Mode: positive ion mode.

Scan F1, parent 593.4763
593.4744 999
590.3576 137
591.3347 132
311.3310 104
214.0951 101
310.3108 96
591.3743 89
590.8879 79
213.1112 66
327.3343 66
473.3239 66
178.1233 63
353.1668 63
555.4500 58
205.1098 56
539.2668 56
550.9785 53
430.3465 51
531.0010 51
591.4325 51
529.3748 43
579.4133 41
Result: Ion formula probably C36H65O6+. A better scan would help confirm this. RT 10.2 min.

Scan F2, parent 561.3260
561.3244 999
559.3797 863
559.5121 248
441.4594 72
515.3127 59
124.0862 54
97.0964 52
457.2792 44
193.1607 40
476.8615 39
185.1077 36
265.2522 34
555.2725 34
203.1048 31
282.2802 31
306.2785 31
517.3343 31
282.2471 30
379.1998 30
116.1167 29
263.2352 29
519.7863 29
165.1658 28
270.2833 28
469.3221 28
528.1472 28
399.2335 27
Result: Ion formula probably C28H49O11+. The call may need more than this one scan. RT 10.3 min.

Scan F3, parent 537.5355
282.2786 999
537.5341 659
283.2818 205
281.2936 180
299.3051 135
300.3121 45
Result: [M+H]+ of C34H68N2O2; a weak lead is N-[2-(hexadecanoylamino)ethyl]hexadecanamide, CCCCCCCCCCCCCCCC(=O)NCCNC(=O)CCCCCCCCCCCCCCC or something close to it. Class: Fatty Acyls. Confidence 0.68. RT 10.4 min.
Ranked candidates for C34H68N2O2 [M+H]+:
N-[2-(hexadecanoylamino)ethyl]hexadecanamide, CCCCCCCCCCCCCCCC(=O)NCCNC(=O)CCCCCCCCCCCCCCC 0.68
something else 0.32
Annotated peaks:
281.2936 C18H37N2+
282.2786 C18H36NO+
299.3051 C18H39N2O+
537.5341 precursor

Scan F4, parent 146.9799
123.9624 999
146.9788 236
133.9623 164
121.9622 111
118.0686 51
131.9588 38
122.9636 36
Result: Reads as inorganic or metal-containing ion. Confidence 0.80. RT 10.5 min.

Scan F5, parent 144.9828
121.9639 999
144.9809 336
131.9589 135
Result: Reads as inorganic or metal-containing ion. Confidence 0.80. RT 10.5 min.

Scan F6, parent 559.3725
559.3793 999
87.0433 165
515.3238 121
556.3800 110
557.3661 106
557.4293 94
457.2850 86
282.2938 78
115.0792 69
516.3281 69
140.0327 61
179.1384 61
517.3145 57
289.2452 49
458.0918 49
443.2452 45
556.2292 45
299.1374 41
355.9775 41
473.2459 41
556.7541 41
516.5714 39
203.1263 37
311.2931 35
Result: Fragments with one fitting formula: 140.0327 C6H6NO3+, 87.0433 C4H7O2+. RT 10.3 min.

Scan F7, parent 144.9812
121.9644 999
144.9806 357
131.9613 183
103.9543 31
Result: Reads as inorganic or metal-containing ion. Confidence 0.80. RT 10.3 min.

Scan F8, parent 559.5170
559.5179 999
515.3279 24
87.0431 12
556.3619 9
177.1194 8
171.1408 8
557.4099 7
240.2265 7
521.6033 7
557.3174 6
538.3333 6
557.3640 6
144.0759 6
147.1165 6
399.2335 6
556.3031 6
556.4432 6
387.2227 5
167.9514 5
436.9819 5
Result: Fragments with one fitting formula: 147.1165 C11H15+, 87.0431 C4H7O2+. RT 10.4 min.

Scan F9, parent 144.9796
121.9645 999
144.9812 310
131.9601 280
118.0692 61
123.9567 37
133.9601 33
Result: Reads as inorganic or metal-containing ion. Confidence 0.80. RT 10.4 min.

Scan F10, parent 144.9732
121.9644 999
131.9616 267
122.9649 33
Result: Reads as inorganic or metal-containing ion. Confidence 0.80. RT 10.4 min.

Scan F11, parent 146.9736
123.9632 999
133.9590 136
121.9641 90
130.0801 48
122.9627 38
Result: Reads as inorganic or metal-containing ion. Confidence 0.80. RT 10.3 min.

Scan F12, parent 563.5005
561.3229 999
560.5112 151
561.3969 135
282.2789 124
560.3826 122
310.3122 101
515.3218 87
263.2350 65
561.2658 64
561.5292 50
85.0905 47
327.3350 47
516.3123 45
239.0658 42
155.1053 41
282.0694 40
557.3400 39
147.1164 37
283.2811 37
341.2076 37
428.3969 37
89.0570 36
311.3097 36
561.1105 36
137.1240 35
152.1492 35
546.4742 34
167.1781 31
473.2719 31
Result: Composition C36H67O4+; not identified further. A better scan would help confirm this. Some main peaks are unassigned, so the spectrum may be mixed. RT 10.3 min.

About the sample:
Species: Homo sapiens
MS platform: maXis
Study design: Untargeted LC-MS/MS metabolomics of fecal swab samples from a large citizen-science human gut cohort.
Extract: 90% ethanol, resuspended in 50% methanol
Clinical group: unhealthy (not otherwise specified)
Material: feces
Study: AmericanGut3K dataset
MassIVE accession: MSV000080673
